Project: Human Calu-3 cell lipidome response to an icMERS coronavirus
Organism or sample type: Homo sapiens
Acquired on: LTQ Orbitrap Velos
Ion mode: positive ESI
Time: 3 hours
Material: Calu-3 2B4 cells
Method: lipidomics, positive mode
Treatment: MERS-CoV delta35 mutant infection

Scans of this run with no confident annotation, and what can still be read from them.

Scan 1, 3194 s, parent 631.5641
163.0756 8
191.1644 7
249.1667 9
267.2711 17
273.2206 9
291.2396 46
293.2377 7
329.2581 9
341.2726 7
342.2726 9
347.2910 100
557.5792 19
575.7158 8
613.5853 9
The ion is C41H75O4+. A better scan would help confirm this.

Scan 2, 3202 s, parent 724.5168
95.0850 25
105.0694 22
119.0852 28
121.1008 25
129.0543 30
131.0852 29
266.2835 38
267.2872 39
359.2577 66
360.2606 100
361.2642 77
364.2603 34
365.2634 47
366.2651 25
The ion is C41H73NO7P+. What was isolated is the M+2 isotope of that ion.

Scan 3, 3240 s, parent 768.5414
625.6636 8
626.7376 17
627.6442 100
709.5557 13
Best ion formula, uncertain: C43H77NO8P+. What was isolated is the M+2 isotope of that ion.

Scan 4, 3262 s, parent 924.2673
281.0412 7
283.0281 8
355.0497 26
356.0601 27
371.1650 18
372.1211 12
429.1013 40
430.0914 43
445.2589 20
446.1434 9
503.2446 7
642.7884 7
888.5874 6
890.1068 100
Likely siloxane background ion. A better scan would help confirm this.

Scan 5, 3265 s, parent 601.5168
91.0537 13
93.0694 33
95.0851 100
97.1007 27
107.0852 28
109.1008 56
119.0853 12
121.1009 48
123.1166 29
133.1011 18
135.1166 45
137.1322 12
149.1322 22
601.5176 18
C39H69O4+; most likely C39H70O5 as [M+H-H2O]+. No structure assigned.
Assigned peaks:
- 91.0537 C7H7+
- 93.0694 C7H9+
- 95.0851 C7H11+
- 97.1007 C7H13+
- 107.0852 C8H11+
- 109.1008 C8H13+
- 119.0853 C9H11+
- 121.1009 C9H13+
- 123.1166 C9H15+
- 133.1011 C10H13+
- 135.1166 C10H15+
- 137.1322 C10H17+
- 149.1322 C11H17+
- 601.5176 C39H69O4+ precursor

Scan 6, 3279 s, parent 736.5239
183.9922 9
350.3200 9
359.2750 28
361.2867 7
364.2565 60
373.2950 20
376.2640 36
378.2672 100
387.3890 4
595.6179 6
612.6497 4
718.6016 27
The ion is C42H75NO7P+. A better scan would help confirm this.
Assigned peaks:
- 361.2867 C20H42O3P+
- 376.2640 C26H34NO+

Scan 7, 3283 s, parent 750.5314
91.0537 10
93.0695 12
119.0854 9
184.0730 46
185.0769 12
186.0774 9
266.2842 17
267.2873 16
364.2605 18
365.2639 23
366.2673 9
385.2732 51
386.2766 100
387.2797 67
Low-mass fragments fit 119.0854 C9H11+, 93.0695 C7H9+, 91.0537 C7H7+.

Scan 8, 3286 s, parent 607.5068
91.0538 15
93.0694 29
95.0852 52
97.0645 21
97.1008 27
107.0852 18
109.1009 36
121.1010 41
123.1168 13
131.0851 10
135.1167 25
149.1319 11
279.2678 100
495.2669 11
Best ion formula, uncertain: C41H67O3+.
Assigned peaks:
- 91.0538 C7H7+
- 93.0694 C7H9+
- 95.0852 C7H11+
- 97.0645 C6H9O+
- 97.1008 C7H13+
- 107.0852 C8H11+
- 109.1009 C8H13+
- 121.1010 C9H13+
- 123.1168 C9H15+
- 131.0851 C10H11+
- 135.1167 C10H15+
- 149.1319 C11H17+
- 279.2678 C19H35O+
